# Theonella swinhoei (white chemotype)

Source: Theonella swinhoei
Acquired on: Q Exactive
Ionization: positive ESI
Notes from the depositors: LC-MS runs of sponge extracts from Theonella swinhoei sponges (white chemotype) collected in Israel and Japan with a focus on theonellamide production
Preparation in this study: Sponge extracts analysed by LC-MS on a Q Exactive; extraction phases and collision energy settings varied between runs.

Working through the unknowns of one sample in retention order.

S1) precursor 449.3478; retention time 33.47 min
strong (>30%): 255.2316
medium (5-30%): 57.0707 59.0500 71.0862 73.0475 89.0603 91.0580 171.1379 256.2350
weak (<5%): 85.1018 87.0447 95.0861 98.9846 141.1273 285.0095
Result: By mass alone: 89.0603 C4H9O2+, 71.0862 C5H11+, 59.0500 C3H7O+, 57.0707 C4H9+.

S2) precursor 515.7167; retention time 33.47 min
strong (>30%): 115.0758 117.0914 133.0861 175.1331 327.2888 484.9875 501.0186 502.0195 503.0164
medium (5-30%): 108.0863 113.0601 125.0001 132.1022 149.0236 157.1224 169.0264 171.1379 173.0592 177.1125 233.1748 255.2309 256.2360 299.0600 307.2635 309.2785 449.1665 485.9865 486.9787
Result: By mass alone: 132.1022 C6H14NO2+, 117.0914 C6H13O2+, 115.0758 C6H11O2+, 113.0601 C6H9O2+.

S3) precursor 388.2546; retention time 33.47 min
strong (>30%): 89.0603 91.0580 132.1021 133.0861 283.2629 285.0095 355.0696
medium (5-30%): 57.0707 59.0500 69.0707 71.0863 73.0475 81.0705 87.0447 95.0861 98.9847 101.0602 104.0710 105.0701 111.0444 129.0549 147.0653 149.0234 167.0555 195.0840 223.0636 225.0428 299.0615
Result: By mass alone: 129.0549 C6H9O3+, 111.0444 C6H7O2+, 105.0701 C8H9+, 104.0710 C4H10NO2+, 101.0602 C5H9O2+, 95.0861 C7H11+, 89.0603 C4H9O2+, 87.0447 C4H7O2+, 81.0705 C6H9+, 71.0863 C5H11+, 69.0707 C5H9+, 59.0500 C3H7O+, 57.0707 C4H9+. Often a marker: 89.0603 (polyethylene glycol unit); isomers are possible.

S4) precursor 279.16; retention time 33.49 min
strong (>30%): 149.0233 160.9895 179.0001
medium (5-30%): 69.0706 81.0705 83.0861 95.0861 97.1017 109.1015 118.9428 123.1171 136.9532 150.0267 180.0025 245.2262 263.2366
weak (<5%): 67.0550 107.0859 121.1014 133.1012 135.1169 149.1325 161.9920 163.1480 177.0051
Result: By mass alone: 123.1171 C9H15+, 109.1015 C8H13+, 97.1017 C7H13+, 95.0861 C7H11+, 83.0861 C6H11+, 81.0705 C6H9+, 69.0706 C5H9+.

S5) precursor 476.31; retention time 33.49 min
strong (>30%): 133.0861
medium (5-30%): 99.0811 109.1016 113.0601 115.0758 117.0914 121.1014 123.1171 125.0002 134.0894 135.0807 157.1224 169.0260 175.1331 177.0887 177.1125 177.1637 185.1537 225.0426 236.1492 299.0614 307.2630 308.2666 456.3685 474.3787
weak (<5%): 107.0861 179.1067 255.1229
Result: By mass alone: 135.0807 C9H11O+, 123.1171 C9H15+, 121.1014 C9H13+, 117.0914 C6H13O2+, 115.0758 C6H11O2+, 113.0601 C6H9O2+, 109.1016 C8H13+, 99.0811 C6H11O+.

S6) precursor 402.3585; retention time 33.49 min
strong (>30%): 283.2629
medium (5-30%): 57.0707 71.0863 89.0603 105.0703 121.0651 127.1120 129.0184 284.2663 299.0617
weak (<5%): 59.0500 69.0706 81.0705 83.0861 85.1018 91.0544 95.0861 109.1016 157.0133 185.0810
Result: By mass alone: 127.1120 C8H15O+, 121.0651 C8H9O+, 105.0703 C8H9+, 89.0603 C4H9O2+, 71.0863 C5H11+, 57.0707 C4H9+.

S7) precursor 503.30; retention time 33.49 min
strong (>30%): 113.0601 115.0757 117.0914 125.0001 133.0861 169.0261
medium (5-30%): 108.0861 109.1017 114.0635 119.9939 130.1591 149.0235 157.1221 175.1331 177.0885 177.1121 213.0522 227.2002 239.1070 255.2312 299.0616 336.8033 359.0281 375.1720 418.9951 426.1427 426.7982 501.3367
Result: By mass alone: 130.1591 C8H20N+, 117.0914 C6H13O2+, 115.0757 C6H11O2+, 113.0601 C6H9O2+, 109.1017 C8H13+.

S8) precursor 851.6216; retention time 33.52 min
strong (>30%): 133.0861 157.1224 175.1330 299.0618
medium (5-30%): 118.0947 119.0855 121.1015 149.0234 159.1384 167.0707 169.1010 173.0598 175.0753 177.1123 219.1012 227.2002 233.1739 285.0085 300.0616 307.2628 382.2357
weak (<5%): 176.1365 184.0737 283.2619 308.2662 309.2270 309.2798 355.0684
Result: By mass alone: 159.1384 C9H19O2+, 121.1015 C9H13+.

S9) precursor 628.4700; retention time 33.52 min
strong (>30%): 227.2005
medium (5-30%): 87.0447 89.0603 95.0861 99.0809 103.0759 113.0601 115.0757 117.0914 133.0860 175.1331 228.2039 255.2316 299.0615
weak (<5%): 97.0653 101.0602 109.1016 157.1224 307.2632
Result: By mass alone: 117.0914 C6H13O2+, 115.0757 C6H11O2+, 113.0601 C6H9O2+, 103.0759 C5H11O2+, 99.0809 C6H11O+, 95.0861 C7H11+, 89.0603 C4H9O2+, 87.0447 C4H7O2+. Often a marker: 89.0603 (polyethylene glycol unit); isomers are possible.

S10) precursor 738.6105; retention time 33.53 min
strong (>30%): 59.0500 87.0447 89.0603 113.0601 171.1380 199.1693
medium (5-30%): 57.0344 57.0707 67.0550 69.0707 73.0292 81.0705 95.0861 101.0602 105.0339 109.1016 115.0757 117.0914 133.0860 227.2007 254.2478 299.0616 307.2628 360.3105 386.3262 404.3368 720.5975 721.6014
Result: By mass alone: 117.0914 C6H13O2+, 115.0757 C6H11O2+, 113.0601 C6H9O2+, 109.1016 C8H13+, 101.0602 C5H9O2+, 95.0861 C7H11+, 89.0603 C4H9O2+, 87.0447 C4H7O2+, 81.0705 C6H9+, 73.0292 C3H5O2+, 69.0707 C5H9+, 67.0550 C5H7+, 59.0500 C3H7O+, 57.0707 C4H9+, 57.0344 C3H5O+. Often a marker: 89.0603 (polyethylene glycol unit); isomers are possible.

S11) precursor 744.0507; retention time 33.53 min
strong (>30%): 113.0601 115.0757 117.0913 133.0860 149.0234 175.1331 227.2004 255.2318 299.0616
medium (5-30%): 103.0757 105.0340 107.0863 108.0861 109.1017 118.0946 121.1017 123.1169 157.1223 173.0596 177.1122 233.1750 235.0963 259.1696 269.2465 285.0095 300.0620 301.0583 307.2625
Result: By mass alone: 123.1169 C9H15+, 121.1017 C9H13+, 117.0913 C6H13O2+, 115.0757 C6H11O2+, 113.0601 C6H9O2+, 109.1017 C8H13+, 107.0863 C8H11+, 103.0757 C5H11O2+.

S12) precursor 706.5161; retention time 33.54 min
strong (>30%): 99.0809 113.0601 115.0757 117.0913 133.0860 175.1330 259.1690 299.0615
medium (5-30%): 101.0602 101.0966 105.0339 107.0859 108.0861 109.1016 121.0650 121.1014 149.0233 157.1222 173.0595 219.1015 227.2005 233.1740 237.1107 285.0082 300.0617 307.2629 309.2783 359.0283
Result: By mass alone: 121.1014 C9H13+, 121.0650 C8H9O+, 117.0913 C6H13O2+, 115.0757 C6H11O2+, 113.0601 C6H9O2+, 109.1016 C8H13+, 107.0859 C8H11+, 101.0966 C6H13O+, 101.0602 C5H9O2+, 99.0809 C6H11O+.

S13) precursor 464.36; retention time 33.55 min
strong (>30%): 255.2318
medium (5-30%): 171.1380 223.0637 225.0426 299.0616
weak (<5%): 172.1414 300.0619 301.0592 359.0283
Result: No annotation.

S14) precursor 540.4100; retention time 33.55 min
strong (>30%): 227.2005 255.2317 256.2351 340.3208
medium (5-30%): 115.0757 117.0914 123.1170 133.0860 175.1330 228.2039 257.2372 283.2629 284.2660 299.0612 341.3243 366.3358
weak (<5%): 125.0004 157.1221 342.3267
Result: By mass alone: 123.1170 C9H15+, 117.0914 C6H13O2+, 115.0757 C6H11O2+.

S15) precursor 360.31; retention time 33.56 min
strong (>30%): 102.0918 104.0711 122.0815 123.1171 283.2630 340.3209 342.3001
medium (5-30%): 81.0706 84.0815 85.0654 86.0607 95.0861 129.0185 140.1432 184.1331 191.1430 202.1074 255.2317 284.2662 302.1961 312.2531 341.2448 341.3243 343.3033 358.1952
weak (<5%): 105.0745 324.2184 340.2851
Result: By mass alone: 123.1171 C9H15+, 122.0815 C4H12NO3+, 104.0711 C4H10NO2+, 102.0918 C5H12NO+, 95.0861 C7H11+, 86.0607 C4H8NO+, 85.0654 C5H9O+, 84.0815 C5H10N+, 81.0706 C6H9+.

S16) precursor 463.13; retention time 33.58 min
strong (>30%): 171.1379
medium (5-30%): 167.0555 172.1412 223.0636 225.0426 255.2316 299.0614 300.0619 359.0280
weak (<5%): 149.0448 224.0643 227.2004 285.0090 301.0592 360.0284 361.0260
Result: Reads as siloxane background ion. Estimated probability 0.95.

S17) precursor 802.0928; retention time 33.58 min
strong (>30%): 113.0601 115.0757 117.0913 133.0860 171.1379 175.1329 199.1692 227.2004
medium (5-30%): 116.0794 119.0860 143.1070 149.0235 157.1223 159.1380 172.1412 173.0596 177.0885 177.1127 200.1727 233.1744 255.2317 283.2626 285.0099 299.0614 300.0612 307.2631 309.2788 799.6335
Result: By mass alone: 143.1070 C8H15O2+, 119.0860 C9H11+, 117.0913 C6H13O2+, 115.0757 C6H11O2+, 113.0601 C6H9O2+.

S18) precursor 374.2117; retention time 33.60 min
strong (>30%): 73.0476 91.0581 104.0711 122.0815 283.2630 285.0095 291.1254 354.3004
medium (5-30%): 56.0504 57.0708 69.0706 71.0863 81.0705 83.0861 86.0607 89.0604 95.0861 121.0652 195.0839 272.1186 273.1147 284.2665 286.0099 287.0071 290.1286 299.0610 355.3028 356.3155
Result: By mass alone: 122.0815 C4H12NO3+, 121.0652 C8H9O+, 104.0711 C4H10NO2+, 95.0861 C7H11+, 89.0604 C4H9O2+, 86.0607 C4H8NO+, 83.0861 C6H11+, 81.0705 C6H9+, 71.0863 C5H11+, 69.0706 C5H9+, 57.0708 C4H9+.

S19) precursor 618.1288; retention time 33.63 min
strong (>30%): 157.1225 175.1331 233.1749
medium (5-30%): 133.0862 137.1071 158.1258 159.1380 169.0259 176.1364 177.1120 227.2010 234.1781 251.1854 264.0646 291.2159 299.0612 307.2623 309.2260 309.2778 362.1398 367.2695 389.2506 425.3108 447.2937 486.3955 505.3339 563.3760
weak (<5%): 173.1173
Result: By mass alone: 169.0259 C6H5N2O4+.
